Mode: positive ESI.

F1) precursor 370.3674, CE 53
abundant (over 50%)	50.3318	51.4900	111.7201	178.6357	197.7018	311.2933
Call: The ion is C23H48NO2+. This scan alone may not settle the call. Much of the strong signal is not assigned to this ion. Retention time: 30.3 min.

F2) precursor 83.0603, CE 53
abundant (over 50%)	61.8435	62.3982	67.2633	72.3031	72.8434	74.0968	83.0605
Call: The ion is C4H7N2+. This scan alone may not settle the call. Much of the strong signal is not assigned to this ion. Retention time: 30.3 min.

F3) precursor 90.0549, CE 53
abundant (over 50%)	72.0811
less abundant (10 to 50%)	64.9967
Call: The ion is C3H8NO2+. This scan alone may not settle the call. Much of the strong signal is not assigned to this ion. Retention time: 30.3 min.

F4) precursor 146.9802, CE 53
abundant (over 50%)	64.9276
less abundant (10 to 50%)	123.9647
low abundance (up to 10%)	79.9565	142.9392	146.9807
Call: Reads as inorganic or metal-containing ion. Estimated probability 0.65. Retention time: 30.3 min.

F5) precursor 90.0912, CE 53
abundant (over 50%)	72.0810 [C4H10N+]	90.0916 [precursor]
less abundant (10 to 50%)	60.4223	65.8151	72.6735
Call: Likely Dimethylethanolamine, CN(C)CCO (C4H11NO, [M+H]+). Class: Organonitrogen compounds. This scan alone may not settle the call. Estimated probability 0.72. The spectrum may be mixed. Retention time: 30.3 min.
Possible structures for C4H11NO [M+H]+ (probability): Dimethylethanolamine, CN(C)CCO (0.72) | none of these (0.28)

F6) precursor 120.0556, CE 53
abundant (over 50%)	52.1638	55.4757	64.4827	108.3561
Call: Tentative composition C6H6N3+. This scan alone may not settle the call. Much of the strong signal is not assigned to this ion. Retention time: 30.3 min.

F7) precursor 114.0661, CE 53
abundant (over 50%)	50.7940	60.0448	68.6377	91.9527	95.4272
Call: Tentative composition C4H8N3O+. This scan alone may not settle the call. The spectrum may be mixed. Retention time: 30.3 min.

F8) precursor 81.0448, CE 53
abundant (over 50%)	54.0344 [C3H4N+]
less abundant (10 to 50%)	53.9980	81.0450 [precursor]
low abundance (up to 10%)	75.0686
Call: Tentative composition C4H5N2+. Estimated probability 0.77. Retention time: 30.4 min.
Possible structures for C4H4N2 [M+H]+ (probability): Pyrimidine, c1cncnc1 (0.37) | Pyrazine, c1cnccn1 (0.11) | none of these (0.52)

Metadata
Species: Rattus norvegicus
Acquired on: Thermo Q Exactive Orbitrap
Treatment: fluoxetine
Time: 3 weeks treatment
Material: serum
Dose: 15 mg/kg/day
Health: control (group housed)
Run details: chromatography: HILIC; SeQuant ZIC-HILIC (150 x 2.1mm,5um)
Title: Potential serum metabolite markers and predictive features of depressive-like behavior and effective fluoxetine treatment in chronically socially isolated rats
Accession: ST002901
